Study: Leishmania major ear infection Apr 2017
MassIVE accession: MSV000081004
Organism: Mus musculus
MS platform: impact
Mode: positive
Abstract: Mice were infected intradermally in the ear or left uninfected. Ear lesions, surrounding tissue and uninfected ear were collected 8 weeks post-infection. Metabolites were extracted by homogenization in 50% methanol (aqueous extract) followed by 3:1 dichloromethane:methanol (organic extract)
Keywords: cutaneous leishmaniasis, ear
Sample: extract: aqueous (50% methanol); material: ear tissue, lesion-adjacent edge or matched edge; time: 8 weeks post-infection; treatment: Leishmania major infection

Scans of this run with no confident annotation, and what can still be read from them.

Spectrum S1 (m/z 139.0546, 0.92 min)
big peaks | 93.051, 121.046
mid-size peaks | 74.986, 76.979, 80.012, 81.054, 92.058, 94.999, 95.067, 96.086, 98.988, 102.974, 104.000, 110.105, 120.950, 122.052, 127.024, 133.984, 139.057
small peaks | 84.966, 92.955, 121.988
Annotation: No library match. No confident formula. Neutral losses: H2O to 121.046, CH2O2 to 93.051.

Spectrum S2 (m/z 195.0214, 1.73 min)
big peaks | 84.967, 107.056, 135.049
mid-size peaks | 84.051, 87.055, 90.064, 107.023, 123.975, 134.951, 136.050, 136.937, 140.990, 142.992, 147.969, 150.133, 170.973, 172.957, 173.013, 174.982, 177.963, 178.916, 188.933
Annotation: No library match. No confident formula. Neutral losses: 3 H2O to 140.990.

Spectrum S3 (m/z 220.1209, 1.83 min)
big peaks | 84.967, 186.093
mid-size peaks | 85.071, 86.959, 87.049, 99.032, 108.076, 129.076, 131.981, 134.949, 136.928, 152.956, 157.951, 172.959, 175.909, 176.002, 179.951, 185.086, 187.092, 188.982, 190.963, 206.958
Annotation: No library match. No confident formula. Neutral losses: H2O + NH3 to 185.086.
